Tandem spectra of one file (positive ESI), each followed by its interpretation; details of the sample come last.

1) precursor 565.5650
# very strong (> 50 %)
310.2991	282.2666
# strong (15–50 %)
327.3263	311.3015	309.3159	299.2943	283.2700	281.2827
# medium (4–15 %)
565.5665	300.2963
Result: Formula candidates: C36H73N2O2+, score 0.13. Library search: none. It comes off at 7.3 min.

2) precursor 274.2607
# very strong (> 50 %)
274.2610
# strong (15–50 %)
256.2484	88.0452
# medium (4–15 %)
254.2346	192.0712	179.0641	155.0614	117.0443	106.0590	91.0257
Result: Mass differences fit H2O to 256.2484. No confident formula. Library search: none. It comes off at 7.6 min.

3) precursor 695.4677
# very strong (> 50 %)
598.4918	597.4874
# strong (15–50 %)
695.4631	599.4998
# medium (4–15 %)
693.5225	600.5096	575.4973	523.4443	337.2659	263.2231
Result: Best ion formula, uncertain: C39H68O8P+. Confidence 0.60. It comes off at 7.0 min.
Assigned peaks: 695.4631: C39H68O8P+ precursor | 597.4874: C39H65O4+ (H3PO4 lost) | 263.2231: C14H31O4+

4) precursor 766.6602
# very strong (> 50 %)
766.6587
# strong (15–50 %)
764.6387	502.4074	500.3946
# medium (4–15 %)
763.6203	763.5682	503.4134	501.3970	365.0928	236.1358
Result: No confident formula. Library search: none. It comes off at 7.2 min.

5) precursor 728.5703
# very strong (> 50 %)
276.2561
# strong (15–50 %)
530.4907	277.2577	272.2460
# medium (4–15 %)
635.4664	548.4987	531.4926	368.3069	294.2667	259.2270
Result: Best ion formula, uncertain: C41H78NO9+. This scan alone may not settle the call. Much of the strong signal is not assigned to this ion. It comes off at 7.1 min.

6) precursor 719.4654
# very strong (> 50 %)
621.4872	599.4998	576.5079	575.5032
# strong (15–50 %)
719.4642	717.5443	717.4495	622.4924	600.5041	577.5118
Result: Likely formula C39H69O8P ([M+Na]+, ion C39H69NaO8P+). Class: Glycerophospholipids. This scan alone may not settle the call. Confidence 0.82. It comes off at 7.1 min.
Assigned peaks: 719.4642: C39H69NaO8P+ precursor | 621.4872: C39H66NaO4+ (H3PO4 lost) | 599.4998: C37H68NaO4+ (C2HO4P lost)

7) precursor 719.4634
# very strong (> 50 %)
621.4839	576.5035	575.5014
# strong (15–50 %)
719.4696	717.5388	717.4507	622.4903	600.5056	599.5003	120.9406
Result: Best ion formula, uncertain: C39H69NaO8P+. This scan alone may not settle the call. It comes off at 7.1 min.

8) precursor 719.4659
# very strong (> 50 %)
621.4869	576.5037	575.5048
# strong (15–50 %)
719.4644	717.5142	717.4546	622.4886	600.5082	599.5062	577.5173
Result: Likely formula C39H69O8P ([M+Na]+, ion C39H69NaO8P+). Class: Glycerophospholipids. This scan alone may not settle the call. Confidence 0.84. It comes off at 7.0 min.
Assigned peaks: 719.4644: C39H69NaO8P+ precursor | 621.4869: C39H66NaO4+ (H3PO4 lost) | 577.5173: C37H69O4+ (C2NaO4P lost) | 575.5048: C37H67O4+ (C2H2NaO4P lost)

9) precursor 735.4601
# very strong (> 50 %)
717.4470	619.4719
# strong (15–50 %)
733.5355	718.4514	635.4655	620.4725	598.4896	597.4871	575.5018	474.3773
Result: Best ion formula, uncertain: C39H69NaO9P+. This scan alone may not settle the call. It comes off at 7.0 min.

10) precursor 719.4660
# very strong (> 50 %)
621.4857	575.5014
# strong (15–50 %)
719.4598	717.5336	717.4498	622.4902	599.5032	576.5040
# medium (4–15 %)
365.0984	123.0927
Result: Best ion formula, uncertain: C39H69NaO8P+. Class: Glycerophospholipids. This scan alone may not settle the call. Confidence 0.86. It comes off at 7.1 min.
Assigned peaks: 719.4598: C39H69NaO8P+ precursor | 621.4857: C39H66NaO4+ (H3PO4 lost) | 599.5032: C37H68NaO4+ (C2HO4P lost)

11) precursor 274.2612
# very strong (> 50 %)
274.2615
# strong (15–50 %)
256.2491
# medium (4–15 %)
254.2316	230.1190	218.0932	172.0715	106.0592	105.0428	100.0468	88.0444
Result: Mass differences fit H2O to 256.2491. No confident formula. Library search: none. It comes off at 7.2 min.

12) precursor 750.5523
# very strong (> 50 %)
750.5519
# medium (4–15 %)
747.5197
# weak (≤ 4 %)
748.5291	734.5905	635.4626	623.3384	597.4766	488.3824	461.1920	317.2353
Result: Best ion formula, uncertain: C43H76NO9+. This scan alone may not settle the call. It comes off at 7.1 min.

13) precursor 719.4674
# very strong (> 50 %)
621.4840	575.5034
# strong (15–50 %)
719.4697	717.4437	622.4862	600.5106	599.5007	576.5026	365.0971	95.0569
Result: Likely formula C39H69O8P ([M+Na]+, ion C39H69NaO8P+). Class: Glycerophospholipids. This scan alone may not settle the call. Confidence 0.73. It comes off at 7.1 min.
Assigned peaks: 719.4697: C39H69NaO8P+ precursor | 621.4840: C39H66NaO4+ (H3PO4 lost) | 599.5007: C37H68NaO4+ (C2HO4P lost)

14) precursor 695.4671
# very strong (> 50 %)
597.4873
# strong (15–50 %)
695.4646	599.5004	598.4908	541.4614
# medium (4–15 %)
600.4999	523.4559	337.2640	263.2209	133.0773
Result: Best ion formula, uncertain: C39H68O8P+. Confidence 0.60. It comes off at 7.0 min.
Assigned peaks: 695.4646: C39H68O8P+ precursor | 599.5004: C39H67O4+ (HO4P lost) | 597.4873: C39H65O4+ (H3PO4 lost) | 541.4614: C36H61O3+ (C3H7O5P lost) | 263.2209: C14H31O4+

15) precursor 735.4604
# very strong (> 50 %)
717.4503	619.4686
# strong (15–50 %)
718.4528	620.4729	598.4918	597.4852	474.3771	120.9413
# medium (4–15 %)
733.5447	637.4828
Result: Best ion formula, uncertain: C39H69NaO9P+. This scan alone may not settle the call. It comes off at 7.0 min.

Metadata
Organism or sample type: Tricholoma pardinum
Mass spectrometer: impact HD
Study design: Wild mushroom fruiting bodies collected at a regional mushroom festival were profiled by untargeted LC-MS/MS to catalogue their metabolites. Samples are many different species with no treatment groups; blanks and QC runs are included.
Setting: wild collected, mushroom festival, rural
Material: mushroom fruiting body tissue
Extract: methanol
Study: Mount Pisgah Mushrooms 2019 Samples
MassIVE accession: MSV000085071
